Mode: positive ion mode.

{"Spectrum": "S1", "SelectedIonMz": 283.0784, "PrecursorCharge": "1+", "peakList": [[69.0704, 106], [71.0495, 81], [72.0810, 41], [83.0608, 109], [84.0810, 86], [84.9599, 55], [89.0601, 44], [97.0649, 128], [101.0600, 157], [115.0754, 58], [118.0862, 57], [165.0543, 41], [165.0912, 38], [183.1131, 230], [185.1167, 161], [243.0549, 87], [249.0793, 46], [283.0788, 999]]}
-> By mass alone: 118.0862 C5H12NO2+, 89.0601 C4H9O2+, 83.0608 C4H7N2+, 72.0810 C4H10N+, 71.0495 C4H7O+, 69.0704 C5H9+. Retention time: 1.1 min.

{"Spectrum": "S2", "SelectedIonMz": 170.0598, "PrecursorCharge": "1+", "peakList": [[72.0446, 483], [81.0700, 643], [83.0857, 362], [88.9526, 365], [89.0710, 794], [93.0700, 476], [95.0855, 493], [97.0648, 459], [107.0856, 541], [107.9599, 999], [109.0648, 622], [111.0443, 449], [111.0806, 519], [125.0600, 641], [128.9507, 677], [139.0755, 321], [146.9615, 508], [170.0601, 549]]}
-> Ion formula probably C11H8NO+. Another ion of the same compound would help confirm this. Some main peaks are unassigned, so the spectrum may be mixed. Retention time: 0.9 min.

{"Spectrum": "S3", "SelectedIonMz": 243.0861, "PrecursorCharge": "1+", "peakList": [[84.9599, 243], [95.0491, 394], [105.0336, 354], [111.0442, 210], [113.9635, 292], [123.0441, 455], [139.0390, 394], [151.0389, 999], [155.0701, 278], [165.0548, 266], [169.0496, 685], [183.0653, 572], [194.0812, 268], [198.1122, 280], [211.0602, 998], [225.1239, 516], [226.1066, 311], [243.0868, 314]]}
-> Precursor loses CH4O to 211.0602, C2H4O2 to 183.0653, C5H8O4 to 111.0442. Retention time: 1.1 min.

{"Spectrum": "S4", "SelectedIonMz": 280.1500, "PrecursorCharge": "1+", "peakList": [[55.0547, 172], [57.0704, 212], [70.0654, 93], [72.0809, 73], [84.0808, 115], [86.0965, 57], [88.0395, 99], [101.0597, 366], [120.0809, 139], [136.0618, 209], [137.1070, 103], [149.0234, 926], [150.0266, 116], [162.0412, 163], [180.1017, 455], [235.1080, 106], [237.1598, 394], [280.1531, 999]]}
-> By mass alone: 88.0395 C3H6NO2+, 86.0965 C5H12N+, 84.0808 C5H10N+, 72.0809 C4H10N+, 70.0654 C4H8N+, 57.0704 C4H9+, 55.0547 C4H7+. Retention time: 1.0 min.

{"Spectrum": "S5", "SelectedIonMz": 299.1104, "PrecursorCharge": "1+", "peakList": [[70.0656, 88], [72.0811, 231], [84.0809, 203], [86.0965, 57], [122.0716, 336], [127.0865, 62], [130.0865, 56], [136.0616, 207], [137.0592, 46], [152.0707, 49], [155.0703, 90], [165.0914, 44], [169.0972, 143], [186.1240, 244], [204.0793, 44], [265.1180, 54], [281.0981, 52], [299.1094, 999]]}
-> By mass alone: 86.0965 C5H12N+, 84.0809 C5H10N+, 72.0811 C4H10N+, 70.0656 C4H8N+. Retention time: 1.2 min.

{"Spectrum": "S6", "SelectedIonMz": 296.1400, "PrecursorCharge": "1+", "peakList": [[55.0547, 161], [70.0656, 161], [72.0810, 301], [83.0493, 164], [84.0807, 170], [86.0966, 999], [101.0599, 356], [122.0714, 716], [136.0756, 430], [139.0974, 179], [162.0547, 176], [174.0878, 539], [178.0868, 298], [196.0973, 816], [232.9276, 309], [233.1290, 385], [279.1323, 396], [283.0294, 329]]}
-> By mass alone: 139.0974 C6H11N4+, 86.0966 C5H12N+, 84.0807 C5H10N+, 72.0810 C4H10N+, 70.0656 C4H8N+, 55.0547 C4H7+. Retention time: 1.2 min.

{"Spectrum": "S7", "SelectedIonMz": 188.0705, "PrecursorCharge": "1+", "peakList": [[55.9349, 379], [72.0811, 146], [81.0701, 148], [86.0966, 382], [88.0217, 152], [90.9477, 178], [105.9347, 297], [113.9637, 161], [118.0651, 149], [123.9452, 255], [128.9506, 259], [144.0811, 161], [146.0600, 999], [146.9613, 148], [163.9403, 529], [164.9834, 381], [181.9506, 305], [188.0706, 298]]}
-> Ion formula probably C11H10NO2+. Some main peaks are unassigned, so the spectrum may be mixed. Retention time: 1.1 min.

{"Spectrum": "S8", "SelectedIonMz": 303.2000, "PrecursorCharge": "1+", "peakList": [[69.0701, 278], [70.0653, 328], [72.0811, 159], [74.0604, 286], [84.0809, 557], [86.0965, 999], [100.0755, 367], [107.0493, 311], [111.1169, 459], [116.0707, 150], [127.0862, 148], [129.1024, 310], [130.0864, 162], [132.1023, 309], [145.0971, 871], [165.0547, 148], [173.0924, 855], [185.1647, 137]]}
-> By mass alone: 132.1023 C6H14NO2+, 111.1169 C8H15+, 86.0965 C5H12N+, 84.0809 C5H10N+, 74.0604 C3H8NO+, 72.0811 C4H10N+, 70.0653 C4H8N+, 69.0701 C5H9+. Retention time: 1.0 min.

{"Spectrum": "S9", "SelectedIonMz": 290.1700, "PrecursorCharge": "1+", "peakList": [[70.0654, 246, "C4H8N+"], [72.0809, 116, "C4H10N+"], [84.0809, 125, "C5H10N+"], [86.0602, 103, "C4H8NO+"], [86.0966, 746, "C5H12N+"], [90.9768, 239], [93.0696, 90, "C7H9+"], [112.0755, 114, "C6H10NO+"], [120.0808, 999, "C8H10N+"], [123.0437, 195, "C7H7O2+"], [132.0656, 608, "C5H10NO3+"], [155.1181, 103, "C8H15N2O+"], [158.0924, 194, "C6H12N3O2+"], [173.1290, 254, "C8H17N2O2+"], [175.1193, 100], [233.1654, 228], [245.1493, 316, "C11H21N2O4+ (CH3NO lost)"], [261.0540, 705]]}
-> Ion formula probably C12H24N3O5+. This scan alone may not settle the call. Estimated probability 0.72. Retention time: 1.0 min.

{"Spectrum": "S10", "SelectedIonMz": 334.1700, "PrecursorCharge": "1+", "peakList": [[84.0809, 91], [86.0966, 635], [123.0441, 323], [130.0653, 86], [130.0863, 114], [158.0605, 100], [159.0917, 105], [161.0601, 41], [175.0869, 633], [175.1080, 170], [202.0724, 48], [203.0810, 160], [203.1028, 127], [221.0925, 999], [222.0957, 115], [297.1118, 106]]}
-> By mass alone: 159.0917 C10H11N2+, 130.0653 C9H8N+, 86.0966 C5H12N+, 84.0809 C5H10N+. Retention time: 1.0 min.

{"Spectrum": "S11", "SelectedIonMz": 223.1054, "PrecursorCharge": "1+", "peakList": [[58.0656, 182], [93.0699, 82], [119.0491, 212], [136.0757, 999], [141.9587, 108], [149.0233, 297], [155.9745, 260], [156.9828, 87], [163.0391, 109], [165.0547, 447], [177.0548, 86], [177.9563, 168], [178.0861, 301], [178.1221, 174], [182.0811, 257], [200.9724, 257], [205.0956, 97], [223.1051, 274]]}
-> By mass alone: 93.0699 C7H9+, 58.0656 C3H8N+. Retention time: 1.1 min.

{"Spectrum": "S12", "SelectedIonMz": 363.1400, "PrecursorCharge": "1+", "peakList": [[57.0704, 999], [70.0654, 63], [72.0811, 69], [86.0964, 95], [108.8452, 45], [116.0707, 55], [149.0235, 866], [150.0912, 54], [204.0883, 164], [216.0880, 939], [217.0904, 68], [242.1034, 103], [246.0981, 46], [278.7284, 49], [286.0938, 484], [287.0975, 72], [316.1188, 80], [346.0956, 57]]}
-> By mass alone: 116.0707 C5H10NO2+, 86.0964 C5H12N+, 72.0811 C4H10N+, 70.0654 C4H8N+, 57.0704 C4H9+. Formula candidates: C14H23N2O9+ 0.44. Retention time: 1.0 min.

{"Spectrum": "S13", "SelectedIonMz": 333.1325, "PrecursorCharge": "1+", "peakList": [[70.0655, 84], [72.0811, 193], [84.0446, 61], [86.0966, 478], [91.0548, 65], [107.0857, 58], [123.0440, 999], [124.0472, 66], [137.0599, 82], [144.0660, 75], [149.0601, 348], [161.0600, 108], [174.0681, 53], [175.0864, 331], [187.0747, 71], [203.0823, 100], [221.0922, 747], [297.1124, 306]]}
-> Precursor loses 2 H2O to 297.1124. By mass alone: 144.0660 C6H10NO3+, 107.0857 C8H11+, 91.0548 C7H7+, 86.0966 C5H12N+, 84.0446 C4H6NO+, 72.0811 C4H10N+, 70.0655 C4H8N+. Retention time: 1.2 min.

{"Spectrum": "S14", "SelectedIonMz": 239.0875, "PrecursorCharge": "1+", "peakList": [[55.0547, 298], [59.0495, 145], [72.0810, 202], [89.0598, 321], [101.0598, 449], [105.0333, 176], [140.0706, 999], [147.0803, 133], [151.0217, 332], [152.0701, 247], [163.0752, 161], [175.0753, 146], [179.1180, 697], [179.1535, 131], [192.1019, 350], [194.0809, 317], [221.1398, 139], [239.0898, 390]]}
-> By mass alone: 89.0598 C4H9O2+, 59.0495 C3H7O+, 55.0547 C4H7+. Retention time: 1.1 min.

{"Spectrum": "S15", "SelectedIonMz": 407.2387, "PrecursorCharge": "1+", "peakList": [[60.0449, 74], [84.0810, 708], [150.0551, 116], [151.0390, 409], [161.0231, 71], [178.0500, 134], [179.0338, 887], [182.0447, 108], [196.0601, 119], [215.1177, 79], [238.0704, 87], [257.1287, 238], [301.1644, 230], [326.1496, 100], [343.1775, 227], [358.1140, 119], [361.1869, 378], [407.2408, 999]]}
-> By mass alone: 84.0810 C5H10N+, 60.0449 C2H6NO+. Retention time: 1.0 min.

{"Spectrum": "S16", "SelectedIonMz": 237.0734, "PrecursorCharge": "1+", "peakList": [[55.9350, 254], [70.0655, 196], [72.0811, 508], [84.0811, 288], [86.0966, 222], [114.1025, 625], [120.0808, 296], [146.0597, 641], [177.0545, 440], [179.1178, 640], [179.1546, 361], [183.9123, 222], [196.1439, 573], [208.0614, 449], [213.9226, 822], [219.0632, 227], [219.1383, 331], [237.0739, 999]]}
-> Precursor loses H2O to 219.0632. By mass alone: 86.0966 C5H12N+, 84.0811 C5H10N+, 72.0811 C4H10N+, 70.0655 C4H8N+. Retention time: 1.2 min.

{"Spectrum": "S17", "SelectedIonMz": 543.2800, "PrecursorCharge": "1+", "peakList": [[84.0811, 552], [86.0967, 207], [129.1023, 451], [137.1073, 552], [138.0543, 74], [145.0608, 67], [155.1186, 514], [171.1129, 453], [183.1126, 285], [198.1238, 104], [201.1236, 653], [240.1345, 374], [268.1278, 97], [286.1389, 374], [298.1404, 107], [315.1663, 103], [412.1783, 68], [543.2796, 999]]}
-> By mass alone: 155.1186 C8H15N2O+, 145.0608 C5H9N2O3+, 137.1073 C8H13N2+, 86.0967 C5H12N+, 84.0811 C5H10N+. Retention time: 1.0 min.

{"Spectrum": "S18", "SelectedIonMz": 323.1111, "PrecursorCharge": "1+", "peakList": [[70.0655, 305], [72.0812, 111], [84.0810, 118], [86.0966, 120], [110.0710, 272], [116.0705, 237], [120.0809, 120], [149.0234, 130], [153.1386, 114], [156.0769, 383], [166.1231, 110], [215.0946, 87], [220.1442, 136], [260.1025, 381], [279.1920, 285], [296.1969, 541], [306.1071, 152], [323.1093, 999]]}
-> By mass alone: 120.0809 C8H10N+, 116.0705 C5H10NO2+, 110.0710 C5H8N3+, 86.0966 C5H12N+, 84.0810 C5H10N+, 72.0812 C4H10N+, 70.0655 C4H8N+. Retention time: 1.1 min.

{"Spectrum": "S19", "SelectedIonMz": 215.0918, "PrecursorCharge": "1+", "peakList": [[109.0648, 149, "C7H9O+"], [125.0600, 41, "C7H9O2+ (C3H6O3 lost)"], [137.0597, 125, "C8H9O2+ (C2H6O3 lost)"], [151.0755, 122, "C9H11O2+ (CH2O2 + H2O lost)"], [155.0703, 999, "C8H11O3+ (C2H4O2 lost)"], [156.0740, 108], [156.1021, 339], [157.0262, 232], [169.0858, 56, "C9H13O3+ (CH2O2 lost)"], [170.1539, 48], [174.1125, 140], [179.0700, 42, "C10H11O3+ (2 H2O lost)"], [197.0810, 77, "C10H13O4+ (H2O lost)"]]}
-> C10H15O5+; most likely C10H14O5 as [M+H]+. No structure assigned. Estimated probability 0.89. Retention time: 1.2 min.

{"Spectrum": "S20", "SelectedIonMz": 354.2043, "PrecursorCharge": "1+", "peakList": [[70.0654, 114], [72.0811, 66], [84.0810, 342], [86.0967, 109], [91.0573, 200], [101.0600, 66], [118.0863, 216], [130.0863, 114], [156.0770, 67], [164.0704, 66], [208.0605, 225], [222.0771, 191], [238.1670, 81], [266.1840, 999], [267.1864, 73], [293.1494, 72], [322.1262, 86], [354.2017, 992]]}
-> By mass alone: 118.0863 C5H12NO2+, 86.0967 C5H12N+, 84.0810 C5H10N+, 72.0811 C4H10N+, 70.0654 C4H8N+. Retention time: 1.0 min.

{"Spectrum": "S21", "SelectedIonMz": 334.1792, "PrecursorCharge": "1+", "peakList": [[72.0811, 57, "C4H10N+"], [86.0965, 675, "C5H12N+"], [95.0856, 61, "C7H11+"], [113.0591, 66, "C6H9O2+"], [123.0440, 567, "C7H7O2+"], [130.0653, 78, "C9H8N+"], [137.0595, 92, "C8H9O2+"], [149.0602, 90, "C9H9O2+"], [158.0602, 74, "C10H8NO+"], [159.0917, 232, "C10H11N2+"], [175.0874, 699, "C10H11N2O+"], [180.1017, 65, "C10H14NO2+"], [203.0807, 168], [204.0651, 65], [221.0924, 999], [222.0950, 83], [297.1125, 211], [317.1144, 67]]}
-> Ion formula probably C14H28N3O4S+. This spectrum alone may not be enough to confirm it. Estimated probability 0.61. Retention time: 0.9 min.

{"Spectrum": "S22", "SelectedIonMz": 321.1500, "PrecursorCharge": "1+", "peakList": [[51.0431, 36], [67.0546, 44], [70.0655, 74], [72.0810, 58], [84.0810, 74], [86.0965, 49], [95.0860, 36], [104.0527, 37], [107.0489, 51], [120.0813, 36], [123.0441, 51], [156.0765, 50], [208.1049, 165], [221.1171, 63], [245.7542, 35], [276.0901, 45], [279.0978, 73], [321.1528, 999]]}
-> By mass alone: 156.0765 C6H10N3O2+, 120.0813 C8H10N+, 95.0860 C7H11+, 86.0965 C5H12N+, 84.0810 C5H10N+, 72.0810 C4H10N+, 70.0655 C4H8N+, 67.0546 C5H7+. Retention time: 1.1 min.

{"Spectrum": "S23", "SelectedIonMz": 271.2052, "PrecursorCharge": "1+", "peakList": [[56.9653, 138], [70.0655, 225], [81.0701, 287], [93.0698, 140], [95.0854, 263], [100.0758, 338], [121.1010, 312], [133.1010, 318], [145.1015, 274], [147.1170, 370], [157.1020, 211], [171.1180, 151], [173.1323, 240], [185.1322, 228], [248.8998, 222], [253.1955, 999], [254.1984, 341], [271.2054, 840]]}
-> Precursor loses H2O to 253.1955. By mass alone: 173.1323 C13H17+, 171.1180 C13H15+, 157.1020 C12H13+, 147.1170 C11H15+, 145.1015 C11H13+, 95.0854 C7H11+, 93.0698 C7H9+, 81.0701 C6H9+, 70.0655 C4H8N+. Retention time: 1.2 min.

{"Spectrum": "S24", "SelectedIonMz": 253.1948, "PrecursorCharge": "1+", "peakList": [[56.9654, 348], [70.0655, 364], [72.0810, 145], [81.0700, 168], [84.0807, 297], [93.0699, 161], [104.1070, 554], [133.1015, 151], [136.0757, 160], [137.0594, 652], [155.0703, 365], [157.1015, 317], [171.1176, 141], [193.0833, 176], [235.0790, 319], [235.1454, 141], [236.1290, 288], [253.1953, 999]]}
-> By mass alone: 171.1176 C13H15+, 157.1015 C12H13+, 104.1070 C5H14NO+, 93.0699 C7H9+, 81.0700 C6H9+. Retention time: 1.1 min.

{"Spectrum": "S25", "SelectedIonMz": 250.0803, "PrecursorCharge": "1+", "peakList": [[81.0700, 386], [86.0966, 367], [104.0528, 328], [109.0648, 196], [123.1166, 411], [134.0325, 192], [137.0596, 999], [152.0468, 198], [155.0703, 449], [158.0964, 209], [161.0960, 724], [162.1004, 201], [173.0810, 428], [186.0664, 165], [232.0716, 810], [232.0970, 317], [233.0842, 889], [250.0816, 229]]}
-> Composition C11H12N3O4+; not identified further. Retention time: 1.2 min.

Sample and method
Species: Rattus norvegicus
Acquired on: Q Exactive
Material: feces
Data set: ONR RatStudy
Keywords: Sleep Deprivation
